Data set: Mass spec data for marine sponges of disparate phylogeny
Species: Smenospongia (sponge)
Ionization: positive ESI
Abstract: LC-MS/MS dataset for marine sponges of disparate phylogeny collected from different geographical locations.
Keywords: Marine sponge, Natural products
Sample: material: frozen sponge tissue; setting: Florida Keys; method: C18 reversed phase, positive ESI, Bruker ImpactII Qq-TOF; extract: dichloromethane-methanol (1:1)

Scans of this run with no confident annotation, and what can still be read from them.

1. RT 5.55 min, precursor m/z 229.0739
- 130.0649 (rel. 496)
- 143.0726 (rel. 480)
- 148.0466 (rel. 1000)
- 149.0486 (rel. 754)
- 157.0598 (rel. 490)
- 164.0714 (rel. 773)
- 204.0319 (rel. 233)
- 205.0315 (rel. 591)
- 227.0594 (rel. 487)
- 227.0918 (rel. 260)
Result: Losses from the precursor: C3H2O3 to 143.0726.

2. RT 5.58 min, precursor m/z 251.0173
- 130.0647 (rel. 418) C9H8N+
- 143.0725 (rel. 706) C10H9N+•
- 156.0678 (rel. 356)
- 157.0750 (rel. 276) C10H9N2+ loss of CH3Br
- 171.0913 (rel. 287) C11H11N2+ loss of HBr
- 221.9907 (rel. 882) C10H9BrN+ loss of CH3N
- 240.1000 (rel. 1000)
- 241.1071 (rel. 468)
- 242.1107 (rel. 329)
- 251.0179 (rel. 303) C11H12BrN2+ precursor
Result: C11H12BrN2+; most likely C11H11BrN2 as [M+H]+. No structure assigned. Likely class: Indoles and derivatives.

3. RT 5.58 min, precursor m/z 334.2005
- 123.0439 (rel. 58) C7H7O2+
- 131.0491 (rel. 72) C9H7O+
- 137.0592 (rel. 68) C8H9O2+
- 145.0638 (rel. 46) C10H9O+
- 149.0596 (rel. 216) C9H9O2+
- 161.0589 (rel. 52) C10H9O2+
- 163.0745 (rel. 51) C10H11O2+
- 175.0748 (rel. 105) C11H11O2+
- 317.8943 (rel. 53)
- 334.2005 (rel. 1000) C19H28NO4+ precursor
Result: Best ion formula, uncertain: C19H28NO4+.

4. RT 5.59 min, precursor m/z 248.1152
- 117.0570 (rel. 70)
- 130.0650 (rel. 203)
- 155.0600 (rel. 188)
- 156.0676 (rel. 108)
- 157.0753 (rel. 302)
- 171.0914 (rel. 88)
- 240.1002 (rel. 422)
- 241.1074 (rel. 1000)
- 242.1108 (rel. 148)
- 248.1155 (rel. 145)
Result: Fragments with one fitting formula: 171.0914 C11H11N2+, 157.0753 C10H9N2+, 130.0650 C9H8N+.

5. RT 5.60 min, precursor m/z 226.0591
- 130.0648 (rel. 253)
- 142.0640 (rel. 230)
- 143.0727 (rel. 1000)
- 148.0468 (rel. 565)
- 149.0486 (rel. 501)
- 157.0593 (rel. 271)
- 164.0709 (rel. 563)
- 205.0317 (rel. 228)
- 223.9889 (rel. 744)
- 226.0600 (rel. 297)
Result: Fragments with one fitting formula: 142.0640 C10H8N+, 130.0648 C9H8N+.

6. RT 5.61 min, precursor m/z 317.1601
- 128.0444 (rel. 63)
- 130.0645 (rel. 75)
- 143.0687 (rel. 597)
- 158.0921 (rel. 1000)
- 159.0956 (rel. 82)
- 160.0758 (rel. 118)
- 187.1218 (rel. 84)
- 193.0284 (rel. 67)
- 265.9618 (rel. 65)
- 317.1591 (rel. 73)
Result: Candidate ion formulas, none certain: C16H21N4O3+ (70% of fragment height). Top candidate: [M+H]+ of C16H20N4O3. Assuming C16H21N4O3+: assigned ions: 187.1218 C12H15N2+, 160.0758 C10H10NO+, 158.0921 C6H12N3O2+, 130.0645 C9H8N+, 128.0444 C4H6N3O2+.

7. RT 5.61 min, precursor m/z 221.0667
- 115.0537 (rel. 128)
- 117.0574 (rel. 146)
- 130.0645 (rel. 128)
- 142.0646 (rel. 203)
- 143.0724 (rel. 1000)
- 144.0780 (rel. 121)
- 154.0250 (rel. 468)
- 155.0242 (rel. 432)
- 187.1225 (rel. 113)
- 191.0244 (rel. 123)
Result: Fragments with one fitting formula: 142.0646 C10H8N+, 130.0645 C9H8N+, 115.0537 C9H7+.

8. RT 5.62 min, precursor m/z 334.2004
- 123.0437 (rel. 64) C7H7O2+
- 131.0490 (rel. 89) C9H7O+
- 137.0592 (rel. 105) C8H9O2+
- 149.0592 (rel. 250) C9H9O2+
- 157.0646 (rel. 39) C11H9O+
- 161.0594 (rel. 65) C10H9O2+
- 163.0746 (rel. 51) C10H11O2+
- 175.0750 (rel. 146) C11H11O2+
- 189.0910 (rel. 40) C12H13O2+
- 334.2009 (rel. 1000) C19H28NO4+ precursor
Result: Best ion formula, uncertain: C19H28NO4+.

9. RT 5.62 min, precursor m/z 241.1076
- 130.0650 (rel. 157) C9H8N+
- 143.0729 (rel. 39) C10H9N+•
- 155.0600 (rel. 182) C10H7N2+ loss of C3H6N2O
- 157.0754 (rel. 323) C10H9N2+ loss of C3H4N2O
- 158.0787 (rel. 36)
- 160.0862 (rel. 43) C9H10N3+ loss of C4H3NO
- 161.0943 (rel. 40) C9H11N3+•
- 196.0867 (rel. 32) C12H10N3+ loss of CH3NO
- 223.9887 (rel. 33)
- 241.1079 (rel. 1000) C13H13N4O+ precursor
Result: C13H13N4O+; most likely C13H12N4O as [M+H]+. No structure assigned.
Possible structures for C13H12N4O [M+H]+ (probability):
- CN1C(=N)NC(=Cc2c[nH]c3ccccc23)C1=O 0.25
- CNc1nc(O)c(C=C2C=Nc3ccccc32)[nH]1 0.19
- 5-isoquinolin-4-yl-2-methyliminoimidazolidin-4-one, CN=C1NC(=O)C(c2cncc3ccccc23)N1 0.07
- CN1C(=N)NC(=O)C1=Cc1c[nH]c2ccccc12 0.05
- other 0.44

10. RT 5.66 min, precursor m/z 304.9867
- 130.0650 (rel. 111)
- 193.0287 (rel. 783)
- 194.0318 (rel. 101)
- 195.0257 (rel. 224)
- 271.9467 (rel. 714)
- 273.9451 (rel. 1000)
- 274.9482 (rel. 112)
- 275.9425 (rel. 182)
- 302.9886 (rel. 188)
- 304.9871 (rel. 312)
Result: Losses from the precursor: CH5N to 273.9451.

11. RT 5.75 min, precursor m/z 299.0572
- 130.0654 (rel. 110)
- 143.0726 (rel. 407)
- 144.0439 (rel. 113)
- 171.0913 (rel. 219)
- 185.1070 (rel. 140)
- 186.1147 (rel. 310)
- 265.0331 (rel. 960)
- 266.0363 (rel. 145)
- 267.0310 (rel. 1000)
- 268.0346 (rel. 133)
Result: Reads as metal adduct ion.

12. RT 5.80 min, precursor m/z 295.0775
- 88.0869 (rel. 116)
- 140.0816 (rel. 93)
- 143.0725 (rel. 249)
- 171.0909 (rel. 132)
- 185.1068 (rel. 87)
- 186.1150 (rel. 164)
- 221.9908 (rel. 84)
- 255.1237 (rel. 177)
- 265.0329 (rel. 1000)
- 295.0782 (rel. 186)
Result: Fragments with one fitting formula: 171.0909 C11H11N2+, 88.0869 C3H10N3+.

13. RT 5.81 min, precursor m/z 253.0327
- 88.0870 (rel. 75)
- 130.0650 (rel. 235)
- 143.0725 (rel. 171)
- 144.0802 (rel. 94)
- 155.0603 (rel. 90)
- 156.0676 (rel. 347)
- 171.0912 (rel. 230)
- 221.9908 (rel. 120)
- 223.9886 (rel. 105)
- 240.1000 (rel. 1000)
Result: C11H14BrN2+; most likely C11H13BrN2 as [M+H]+. No structure assigned. Much of the strong signal is not assigned to this ion.

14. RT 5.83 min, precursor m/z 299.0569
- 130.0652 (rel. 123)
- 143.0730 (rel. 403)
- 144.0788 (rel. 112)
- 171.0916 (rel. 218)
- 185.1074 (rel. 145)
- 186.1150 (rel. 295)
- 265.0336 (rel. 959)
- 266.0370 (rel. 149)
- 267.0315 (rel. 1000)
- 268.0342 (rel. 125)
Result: Reads as metal adduct ion.

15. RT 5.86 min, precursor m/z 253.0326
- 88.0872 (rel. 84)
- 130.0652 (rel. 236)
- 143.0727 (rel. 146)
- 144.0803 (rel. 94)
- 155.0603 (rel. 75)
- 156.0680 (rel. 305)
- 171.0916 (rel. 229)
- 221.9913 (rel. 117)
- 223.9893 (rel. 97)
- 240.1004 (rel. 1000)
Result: C11H14BrN2+; most likely C11H13BrN2 as [M+H]+. No structure assigned. Much of the strong signal is not assigned to this ion.

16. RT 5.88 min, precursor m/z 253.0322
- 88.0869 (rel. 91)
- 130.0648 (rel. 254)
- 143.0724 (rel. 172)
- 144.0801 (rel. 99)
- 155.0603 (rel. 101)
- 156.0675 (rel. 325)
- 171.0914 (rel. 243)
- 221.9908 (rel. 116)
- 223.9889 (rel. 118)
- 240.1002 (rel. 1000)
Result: C11H14BrN2+; most likely C11H13BrN2 as [M+H]+. No structure assigned. Much of the strong signal is not assigned to this ion.

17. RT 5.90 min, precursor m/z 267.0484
- 117.0572 (rel. 30)
- 130.0645 (rel. 50) C9H8N+
- 143.0726 (rel. 1000) C10H9N+•
- 144.0769 (rel. 104)
- 159.0679 (rel. 28)
- 221.9908 (rel. 514) C10H9BrN+ loss of C2H7N
- 222.9946 (rel. 58)
- 223.9887 (rel. 462)
- 265.0332 (rel. 45)
- 267.0483 (rel. 302) C12H16BrN2+ precursor
Result: Tentatively 5-Bromo-DMT, CN(C)CCc1c[nH]c2ccc(Br)cc12 or a related isomer (C12H15BrN2, [M+H]+). Likely class: Indoles and derivatives.
Possible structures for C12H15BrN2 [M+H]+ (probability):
- 5-Bromo-DMT, CN(C)CCc1c[nH]c2ccc(Br)cc12 0.37
- 2-(6-bromo-1H-indol-3-yl)-N,N-dimethylethanamine, CN(C)CCc1c[nH]c2cc(Br)ccc12 0.07
- 2-(4-bromo-1H-indol-3-yl)-N,N-dimethylethanamine, CN(C)CCc1c[nH]c2cccc(Br)c12 0.03
- other 0.53

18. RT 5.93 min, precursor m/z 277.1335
- 119.0488 (rel. 80) C8H7O+
- 130.0653 (rel. 100) C9H8N+
- 134.0602 (rel. 83) C8H8NO+
- 143.0720 (rel. 54) C10H9N+•
- 235.1048 (rel. 60)
- 259.9946 (rel. 66)
- 261.9926 (rel. 67)
- 262.1094 (rel. 72) C17H14N2O+•
- 275.0184 (rel. 121)
- 277.1334 (rel. 1000) C18H17N2O+ precursor
Result: Best ion formula, uncertain: C18H17N2O+.

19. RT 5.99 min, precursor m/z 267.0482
- 130.0650 (rel. 74) C9H8N+
- 143.0726 (rel. 1000) C10H9N+•
- 144.0769 (rel. 91)
- 155.0600 (rel. 64)
- 156.0678 (rel. 153)
- 221.9912 (rel. 513) C10H9BrN+ loss of C2H7N
- 222.9948 (rel. 58)
- 223.9890 (rel. 412)
- 254.1160 (rel. 213)
- 267.0485 (rel. 323) C12H16BrN2+ precursor
Result: Tentatively 5-Bromo-DMT, CN(C)CCc1c[nH]c2ccc(Br)cc12 or a related isomer (C12H15BrN2, [M+H]+). Likely class: Indoles and derivatives.
Possible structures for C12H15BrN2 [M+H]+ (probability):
- 5-Bromo-DMT, CN(C)CCc1c[nH]c2ccc(Br)cc12 0.37
- 2-(6-bromo-1H-indol-3-yl)-N,N-dimethylethanamine, CN(C)CCc1c[nH]c2cc(Br)ccc12 0.07
- 2-(4-bromo-1H-indol-3-yl)-N,N-dimethylethanamine, CN(C)CCc1c[nH]c2cccc(Br)c12 0.03
- other 0.53

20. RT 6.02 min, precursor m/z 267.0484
- 130.0646 (rel. 65) C9H8N+
- 143.0728 (rel. 1000) C10H9N+•
- 144.0772 (rel. 79)
- 155.0606 (rel. 60)
- 156.0684 (rel. 113)
- 221.9912 (rel. 468) C10H9BrN+ loss of C2H7N
- 222.9943 (rel. 58)
- 223.9890 (rel. 464)
- 254.1158 (rel. 148)
- 267.0487 (rel. 336) C12H16BrN2+ precursor
Result: Tentatively 5-Bromo-DMT, CN(C)CCc1c[nH]c2ccc(Br)cc12 or a related isomer (C12H15BrN2, [M+H]+). Likely class: Indoles and derivatives.
Possible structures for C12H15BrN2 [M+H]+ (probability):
- 5-Bromo-DMT, CN(C)CCc1c[nH]c2ccc(Br)cc12 0.37
- 2-(6-bromo-1H-indol-3-yl)-N,N-dimethylethanamine, CN(C)CCc1c[nH]c2cc(Br)ccc12 0.07
- 2-(4-bromo-1H-indol-3-yl)-N,N-dimethylethanamine, CN(C)CCc1c[nH]c2cccc(Br)c12 0.03
- other 0.53

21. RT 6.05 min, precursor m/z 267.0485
- 117.0572 (rel. 61)
- 130.0652 (rel. 73) C9H8N+
- 143.0727 (rel. 1000) C10H9N+•
- 144.0778 (rel. 101)
- 156.0682 (rel. 125)
- 221.9910 (rel. 511) C10H9BrN+ loss of C2H7N
- 222.9944 (rel. 70)
- 223.9891 (rel. 461)
- 254.1160 (rel. 145)
- 267.0487 (rel. 341) C12H16BrN2+ precursor
Result: Tentatively 5-Bromo-DMT, CN(C)CCc1c[nH]c2ccc(Br)cc12 or a related isomer (C12H15BrN2, [M+H]+). Likely class: Indoles and derivatives.
Possible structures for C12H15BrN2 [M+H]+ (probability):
- 5-Bromo-DMT, CN(C)CCc1c[nH]c2ccc(Br)cc12 0.37
- 2-(6-bromo-1H-indol-3-yl)-N,N-dimethylethanamine, CN(C)CCc1c[nH]c2cc(Br)ccc12 0.07
- 2-(4-bromo-1H-indol-3-yl)-N,N-dimethylethanamine, CN(C)CCc1c[nH]c2cccc(Br)c12 0.03
- other 0.53

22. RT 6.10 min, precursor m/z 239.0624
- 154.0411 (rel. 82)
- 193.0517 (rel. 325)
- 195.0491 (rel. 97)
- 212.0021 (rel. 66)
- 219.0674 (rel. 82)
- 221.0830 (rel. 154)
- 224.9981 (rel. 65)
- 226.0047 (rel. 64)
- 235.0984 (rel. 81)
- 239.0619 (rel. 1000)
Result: No annotation.

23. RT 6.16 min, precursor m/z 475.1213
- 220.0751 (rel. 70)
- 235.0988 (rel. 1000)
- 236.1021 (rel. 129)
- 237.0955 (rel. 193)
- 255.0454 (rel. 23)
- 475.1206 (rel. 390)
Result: Candidate ion formulas, none certain: C17H24N4O10P+ (100% of fragment height).

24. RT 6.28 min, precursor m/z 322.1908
- 130.0656 (rel. 69) C9H8N+
- 144.0807 (rel. 1000) C10H10N+
- 145.0840 (rel. 111)
- 160.0871 (rel. 88) C9H10N3+
- 187.1230 (rel. 555) C12H15N2+
- 241.0041 (rel. 100)
- 304.8994 (rel. 57)
- 319.9216 (rel. 469)
- 320.1760 (rel. 129)
- 322.1913 (rel. 243) C20H24N3O+ precursor
Result: Best ion formula, uncertain: C20H24N3O+.

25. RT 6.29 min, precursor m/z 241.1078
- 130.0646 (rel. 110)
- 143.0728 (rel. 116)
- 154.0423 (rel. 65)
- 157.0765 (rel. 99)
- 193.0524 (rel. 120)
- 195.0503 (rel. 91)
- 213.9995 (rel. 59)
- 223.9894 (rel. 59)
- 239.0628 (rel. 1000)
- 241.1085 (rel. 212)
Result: Best ion formula, uncertain: C13H13N4O+. This spectrum alone may not be enough to confirm it. Much of the strong signal is not assigned to this ion.

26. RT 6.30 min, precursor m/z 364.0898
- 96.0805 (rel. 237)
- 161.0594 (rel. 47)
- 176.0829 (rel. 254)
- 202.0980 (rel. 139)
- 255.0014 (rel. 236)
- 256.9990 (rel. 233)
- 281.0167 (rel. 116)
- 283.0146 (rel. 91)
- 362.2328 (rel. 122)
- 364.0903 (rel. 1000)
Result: Candidate ion formulas, none certain: C12H19N3O8P+ (69% of fragment height). Fragments with one fitting formula: 96.0805 C6H10N+.

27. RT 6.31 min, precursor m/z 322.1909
- 140.0704 (rel. 90)
- 144.0805 (rel. 1000) C10H10N+
- 145.0844 (rel. 93)
- 160.0864 (rel. 213) C9H10N3+
- 187.1227 (rel. 454) C12H15N2+
- 239.9956 (rel. 91)
- 241.0023 (rel. 220)
- 304.8982 (rel. 134)
- 319.9211 (rel. 939)
- 322.1908 (rel. 183) C20H24N3O+ precursor
Result: Best ion formula, uncertain: C20H24N3O+.

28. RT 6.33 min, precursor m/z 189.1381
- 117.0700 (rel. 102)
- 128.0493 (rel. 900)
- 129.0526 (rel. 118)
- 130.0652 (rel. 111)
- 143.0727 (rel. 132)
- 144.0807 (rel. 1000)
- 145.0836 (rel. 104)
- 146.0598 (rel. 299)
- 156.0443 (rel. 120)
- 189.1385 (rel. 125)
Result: Best ion formula, uncertain: C12H17N2+. This spectrum alone may not be enough to confirm it.

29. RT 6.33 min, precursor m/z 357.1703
- 130.0650 (rel. 317) C9H8N+
- 131.0678 (rel. 30)
- 210.1026 (rel. 77) C13H12N3+
- 211.1094 (rel. 82) C13H13N3+•
- 213.0892 (rel. 60) C12H11N3O+•
- 227.1046 (rel. 86) C13H13N3O+•
- 228.1125 (rel. 204) C13H14N3O+
- 240.1126 (rel. 55) C14H14N3O+
- 357.1711 (rel. 1000) C22H21N4O+ precursor
Result: Best ion formula, uncertain: C22H21N4O+.

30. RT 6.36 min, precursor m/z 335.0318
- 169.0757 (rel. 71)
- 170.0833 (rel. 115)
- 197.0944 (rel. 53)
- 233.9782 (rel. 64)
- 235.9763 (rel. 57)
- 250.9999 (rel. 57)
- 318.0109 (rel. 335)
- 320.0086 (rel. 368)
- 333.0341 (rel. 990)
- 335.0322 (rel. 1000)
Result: Reads as metal adduct ion.
